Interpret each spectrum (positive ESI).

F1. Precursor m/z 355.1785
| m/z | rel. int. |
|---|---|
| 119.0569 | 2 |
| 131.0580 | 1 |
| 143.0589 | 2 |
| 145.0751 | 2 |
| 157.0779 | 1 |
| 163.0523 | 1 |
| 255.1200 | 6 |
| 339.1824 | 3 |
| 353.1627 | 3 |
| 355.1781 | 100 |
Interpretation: Formula: undetermined. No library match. Observed at 265 s.

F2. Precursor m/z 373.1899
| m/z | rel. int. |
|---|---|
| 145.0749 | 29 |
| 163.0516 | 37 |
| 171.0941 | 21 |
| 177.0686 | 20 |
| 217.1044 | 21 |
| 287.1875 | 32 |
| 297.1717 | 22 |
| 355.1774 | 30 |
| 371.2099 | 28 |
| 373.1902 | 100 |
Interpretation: Formula: undetermined. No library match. Observed at 260 s.

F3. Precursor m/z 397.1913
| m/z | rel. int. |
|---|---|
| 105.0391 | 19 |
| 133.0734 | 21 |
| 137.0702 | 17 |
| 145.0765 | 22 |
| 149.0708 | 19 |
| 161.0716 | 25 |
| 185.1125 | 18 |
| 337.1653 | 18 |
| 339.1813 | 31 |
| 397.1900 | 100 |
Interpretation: By mass alone: 145.0765 C9H9N2+. Formula: undetermined. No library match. Observed at 258 s.

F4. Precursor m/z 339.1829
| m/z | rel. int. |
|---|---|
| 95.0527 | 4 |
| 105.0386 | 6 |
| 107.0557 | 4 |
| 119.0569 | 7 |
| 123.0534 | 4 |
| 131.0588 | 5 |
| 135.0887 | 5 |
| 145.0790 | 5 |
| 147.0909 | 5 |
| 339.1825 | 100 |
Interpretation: Best ion formula, uncertain: C19H23N4O2+. This scan alone may not settle the call. Observed at 275 s.

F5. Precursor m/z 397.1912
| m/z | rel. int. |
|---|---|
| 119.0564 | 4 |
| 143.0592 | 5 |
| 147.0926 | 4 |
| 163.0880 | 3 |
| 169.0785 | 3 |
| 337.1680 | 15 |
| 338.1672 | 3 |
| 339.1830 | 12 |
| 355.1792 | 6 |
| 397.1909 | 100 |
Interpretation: Losses from the precursor: C2H2O to 355.1792. Formula: undetermined. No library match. Observed at 264 s.

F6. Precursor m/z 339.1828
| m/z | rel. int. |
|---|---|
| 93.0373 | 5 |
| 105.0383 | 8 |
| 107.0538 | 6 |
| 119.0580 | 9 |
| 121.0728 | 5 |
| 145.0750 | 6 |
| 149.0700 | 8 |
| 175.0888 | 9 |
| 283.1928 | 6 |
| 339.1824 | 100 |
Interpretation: Best ion formula, uncertain: C19H23N4O2+. This scan alone may not settle the call. Observed at 266 s.

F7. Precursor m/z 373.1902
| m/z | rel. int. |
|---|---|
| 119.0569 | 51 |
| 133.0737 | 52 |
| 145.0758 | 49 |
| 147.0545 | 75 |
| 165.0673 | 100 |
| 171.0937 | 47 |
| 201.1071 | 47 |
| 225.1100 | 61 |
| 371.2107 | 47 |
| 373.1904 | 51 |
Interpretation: By mass alone: 145.0758 C9H9N2+. Formula: undetermined. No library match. Observed at 263 s.

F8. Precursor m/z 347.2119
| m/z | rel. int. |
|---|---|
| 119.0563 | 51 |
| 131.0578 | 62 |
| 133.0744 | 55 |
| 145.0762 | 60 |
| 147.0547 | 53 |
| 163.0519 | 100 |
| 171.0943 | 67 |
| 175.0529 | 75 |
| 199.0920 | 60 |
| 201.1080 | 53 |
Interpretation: By mass alone: 145.0762 C9H9N2+. Formula: undetermined. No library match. Observed at 285 s.

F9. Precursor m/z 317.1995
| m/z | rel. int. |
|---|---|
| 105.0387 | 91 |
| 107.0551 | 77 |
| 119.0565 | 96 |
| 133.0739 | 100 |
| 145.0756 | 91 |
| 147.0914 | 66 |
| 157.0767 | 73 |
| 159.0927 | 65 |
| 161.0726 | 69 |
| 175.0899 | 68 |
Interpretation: By mass alone: 145.0756 C9H9N2+. Formula: undetermined. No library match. Observed at 297 s.

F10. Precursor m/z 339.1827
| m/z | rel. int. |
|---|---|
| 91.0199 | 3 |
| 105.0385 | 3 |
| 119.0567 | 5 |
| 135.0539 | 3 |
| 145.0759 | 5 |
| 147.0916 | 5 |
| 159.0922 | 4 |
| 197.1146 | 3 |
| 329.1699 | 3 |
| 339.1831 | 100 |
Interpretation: Best ion formula, uncertain: C19H23N4O2+. This scan alone may not settle the call. Observed at 273 s.

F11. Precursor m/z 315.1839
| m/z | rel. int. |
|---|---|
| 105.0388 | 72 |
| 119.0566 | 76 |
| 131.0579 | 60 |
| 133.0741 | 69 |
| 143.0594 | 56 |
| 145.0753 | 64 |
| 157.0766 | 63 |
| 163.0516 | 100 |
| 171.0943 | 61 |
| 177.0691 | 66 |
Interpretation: Formula: undetermined. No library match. Observed at 295 s.

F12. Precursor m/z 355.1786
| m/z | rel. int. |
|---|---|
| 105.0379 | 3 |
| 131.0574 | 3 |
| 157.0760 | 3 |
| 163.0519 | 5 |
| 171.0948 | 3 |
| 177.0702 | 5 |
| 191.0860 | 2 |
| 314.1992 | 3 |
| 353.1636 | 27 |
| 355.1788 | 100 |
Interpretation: Tentative formulas, best first: C17H28N2O4P+ (score 0.23, explains 54%). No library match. Observed at 264 s.

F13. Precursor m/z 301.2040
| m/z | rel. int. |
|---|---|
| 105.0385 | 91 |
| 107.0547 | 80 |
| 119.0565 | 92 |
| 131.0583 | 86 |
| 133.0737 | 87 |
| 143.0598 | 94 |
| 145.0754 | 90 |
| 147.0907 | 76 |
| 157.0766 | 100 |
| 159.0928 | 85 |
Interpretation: Formula: undetermined. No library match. Observed at 294 s.

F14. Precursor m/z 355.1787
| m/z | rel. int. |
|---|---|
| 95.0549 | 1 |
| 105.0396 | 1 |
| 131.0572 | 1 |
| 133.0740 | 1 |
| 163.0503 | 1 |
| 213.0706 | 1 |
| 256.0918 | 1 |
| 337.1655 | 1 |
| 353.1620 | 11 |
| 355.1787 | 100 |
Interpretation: Tentative formulas, best first: C17H28N2O4P+ (score 0.55, explains 55%). Top candidate: [M+H]+ of C17H27N2O4P. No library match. Observed at 259 s.

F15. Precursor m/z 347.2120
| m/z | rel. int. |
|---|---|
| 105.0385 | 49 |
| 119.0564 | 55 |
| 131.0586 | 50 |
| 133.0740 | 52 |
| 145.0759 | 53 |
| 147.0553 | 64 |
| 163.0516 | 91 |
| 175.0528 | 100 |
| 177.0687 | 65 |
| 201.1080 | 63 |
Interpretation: By mass alone: 145.0759 C9H9N2+. Formula: undetermined. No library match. Observed at 292 s.

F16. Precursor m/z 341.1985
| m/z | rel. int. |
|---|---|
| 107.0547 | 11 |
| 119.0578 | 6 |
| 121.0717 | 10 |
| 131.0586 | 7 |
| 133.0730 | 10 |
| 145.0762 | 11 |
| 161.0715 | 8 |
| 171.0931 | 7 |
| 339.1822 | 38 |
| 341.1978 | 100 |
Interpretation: By mass alone: 145.0762 C9H9N2+. Formula: undetermined. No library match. Observed at 297 s.

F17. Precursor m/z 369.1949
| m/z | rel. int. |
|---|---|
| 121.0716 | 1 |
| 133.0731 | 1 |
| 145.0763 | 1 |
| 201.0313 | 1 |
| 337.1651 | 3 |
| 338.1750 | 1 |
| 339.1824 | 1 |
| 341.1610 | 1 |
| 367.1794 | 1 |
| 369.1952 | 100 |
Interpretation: By mass alone: 145.0763 C9H9N2+. Formula: undetermined. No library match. Observed at 293 s.

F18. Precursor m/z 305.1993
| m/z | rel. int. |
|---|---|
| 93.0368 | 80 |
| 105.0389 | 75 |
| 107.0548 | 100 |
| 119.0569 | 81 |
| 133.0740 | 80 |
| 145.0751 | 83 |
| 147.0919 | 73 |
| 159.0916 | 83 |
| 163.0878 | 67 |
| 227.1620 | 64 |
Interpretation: Formula: undetermined. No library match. Observed at 261 s.

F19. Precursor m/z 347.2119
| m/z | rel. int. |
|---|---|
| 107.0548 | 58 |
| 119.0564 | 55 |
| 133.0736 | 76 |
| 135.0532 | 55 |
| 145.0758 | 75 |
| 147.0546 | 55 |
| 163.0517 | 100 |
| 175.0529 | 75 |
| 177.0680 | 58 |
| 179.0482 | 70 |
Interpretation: By mass alone: 145.0758 C9H9N2+. Formula: undetermined. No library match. Observed at 294 s.

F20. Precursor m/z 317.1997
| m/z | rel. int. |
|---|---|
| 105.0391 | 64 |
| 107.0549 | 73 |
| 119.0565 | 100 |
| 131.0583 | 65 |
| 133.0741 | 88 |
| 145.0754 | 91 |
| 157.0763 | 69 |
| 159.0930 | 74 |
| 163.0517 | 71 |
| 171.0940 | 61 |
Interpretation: By mass alone: 145.0754 C9H9N2+. Formula: undetermined. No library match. Observed at 294 s.

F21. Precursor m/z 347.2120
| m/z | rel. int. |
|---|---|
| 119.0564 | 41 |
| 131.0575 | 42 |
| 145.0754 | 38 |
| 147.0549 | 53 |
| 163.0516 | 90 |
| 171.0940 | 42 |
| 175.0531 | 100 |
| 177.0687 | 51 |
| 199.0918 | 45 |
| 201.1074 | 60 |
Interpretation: Formula: undetermined. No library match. Observed at 291 s.

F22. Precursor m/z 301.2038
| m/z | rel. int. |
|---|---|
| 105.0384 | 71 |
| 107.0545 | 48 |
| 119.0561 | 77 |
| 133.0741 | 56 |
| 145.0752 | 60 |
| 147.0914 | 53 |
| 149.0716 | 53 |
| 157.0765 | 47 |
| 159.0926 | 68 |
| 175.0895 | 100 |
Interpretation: Formula: undetermined. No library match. Observed at 258 s.

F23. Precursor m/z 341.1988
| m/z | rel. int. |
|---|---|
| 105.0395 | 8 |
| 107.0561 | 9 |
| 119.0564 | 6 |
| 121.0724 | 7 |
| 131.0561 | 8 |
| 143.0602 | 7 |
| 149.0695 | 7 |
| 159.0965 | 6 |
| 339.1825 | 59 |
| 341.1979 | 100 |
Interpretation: By mass alone: 143.0602 C9H7N2+. Formula: undetermined. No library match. Observed at 295 s.

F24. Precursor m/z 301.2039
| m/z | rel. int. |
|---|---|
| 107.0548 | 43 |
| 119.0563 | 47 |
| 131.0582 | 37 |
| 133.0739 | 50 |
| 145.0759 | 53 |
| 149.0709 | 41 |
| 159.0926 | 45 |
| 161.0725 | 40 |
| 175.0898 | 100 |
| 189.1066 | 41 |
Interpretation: By mass alone: 145.0759 C9H9N2+. Formula: undetermined. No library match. Observed at 269 s.

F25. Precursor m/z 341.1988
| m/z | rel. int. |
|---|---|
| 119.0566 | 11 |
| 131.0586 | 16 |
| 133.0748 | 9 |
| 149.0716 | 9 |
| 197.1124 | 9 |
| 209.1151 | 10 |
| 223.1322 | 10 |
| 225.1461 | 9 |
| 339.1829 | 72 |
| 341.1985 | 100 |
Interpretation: Formula: undetermined. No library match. Observed at 298 s.

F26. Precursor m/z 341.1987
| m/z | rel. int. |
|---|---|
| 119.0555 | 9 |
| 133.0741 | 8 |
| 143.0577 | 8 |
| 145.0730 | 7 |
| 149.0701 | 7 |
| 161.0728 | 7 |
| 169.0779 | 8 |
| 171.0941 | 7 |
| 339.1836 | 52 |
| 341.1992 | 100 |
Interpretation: Formula: undetermined. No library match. Observed at 294 s.

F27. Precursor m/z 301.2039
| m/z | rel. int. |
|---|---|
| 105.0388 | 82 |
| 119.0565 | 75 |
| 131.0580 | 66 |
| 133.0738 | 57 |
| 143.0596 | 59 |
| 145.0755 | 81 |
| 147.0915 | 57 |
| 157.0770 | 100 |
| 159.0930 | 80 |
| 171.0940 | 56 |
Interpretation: Formula: undetermined. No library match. Observed at 292 s.

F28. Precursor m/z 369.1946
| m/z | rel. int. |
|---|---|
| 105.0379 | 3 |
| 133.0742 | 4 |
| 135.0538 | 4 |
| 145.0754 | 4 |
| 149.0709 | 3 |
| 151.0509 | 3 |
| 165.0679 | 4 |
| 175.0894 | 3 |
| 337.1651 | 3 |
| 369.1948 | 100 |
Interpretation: Formula: undetermined. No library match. Observed at 281 s.

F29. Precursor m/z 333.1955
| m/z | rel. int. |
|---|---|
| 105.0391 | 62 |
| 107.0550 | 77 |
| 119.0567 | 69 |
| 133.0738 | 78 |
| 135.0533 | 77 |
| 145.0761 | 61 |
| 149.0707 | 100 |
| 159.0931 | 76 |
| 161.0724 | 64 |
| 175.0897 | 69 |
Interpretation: By mass alone: 145.0761 C9H9N2+. Formula: undetermined. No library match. Observed at 296 s.

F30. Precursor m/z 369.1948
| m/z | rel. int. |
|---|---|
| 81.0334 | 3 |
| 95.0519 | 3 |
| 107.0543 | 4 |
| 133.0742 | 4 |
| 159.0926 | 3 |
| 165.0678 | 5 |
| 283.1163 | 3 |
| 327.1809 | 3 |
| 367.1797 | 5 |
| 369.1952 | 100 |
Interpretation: By mass alone: 81.0334 C5H5O+. Formula: undetermined. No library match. Observed at 280 s.

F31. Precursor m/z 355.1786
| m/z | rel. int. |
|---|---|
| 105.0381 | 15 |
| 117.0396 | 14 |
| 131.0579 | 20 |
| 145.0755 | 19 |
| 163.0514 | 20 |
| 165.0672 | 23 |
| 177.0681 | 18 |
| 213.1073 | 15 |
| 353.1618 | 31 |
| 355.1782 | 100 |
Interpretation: By mass alone: 145.0755 C9H9N2+. Tentative formulas, best first: C17H28N2O4P+ (score 0.16, explains 45%). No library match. Observed at 280 s.

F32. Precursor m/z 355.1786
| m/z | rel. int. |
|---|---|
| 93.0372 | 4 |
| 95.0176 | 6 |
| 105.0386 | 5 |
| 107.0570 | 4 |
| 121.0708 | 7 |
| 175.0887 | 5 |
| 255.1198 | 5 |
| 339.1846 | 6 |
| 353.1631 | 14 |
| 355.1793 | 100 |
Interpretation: Formula: undetermined. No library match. Observed at 267 s.

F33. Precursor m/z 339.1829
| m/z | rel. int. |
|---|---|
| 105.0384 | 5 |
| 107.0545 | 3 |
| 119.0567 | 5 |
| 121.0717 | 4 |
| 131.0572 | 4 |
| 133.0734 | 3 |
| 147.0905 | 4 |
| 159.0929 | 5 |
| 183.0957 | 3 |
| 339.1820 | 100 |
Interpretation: Best ion formula, uncertain: C19H23N4O2+. This scan alone may not settle the call. Observed at 274 s.

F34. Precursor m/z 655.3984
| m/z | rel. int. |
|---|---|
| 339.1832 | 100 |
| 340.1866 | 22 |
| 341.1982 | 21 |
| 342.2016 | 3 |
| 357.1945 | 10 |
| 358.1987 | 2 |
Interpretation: Composition C40H56NaO6+; not identified further. Observed at 274 s.

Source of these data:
Organism or sample type: Sarcophyton glaucum
Acquired on: maXis
Genotype: clade D
Method: C18 reverse phase, ESI positive, maXis
Extract: dichloromethane-methanol (1:1)
Latitude and longitude as deposited: 7.54 N, 134.47 E
Material: soft coral tissue, dried
Data set: Sarcophyton coral samples from Palau
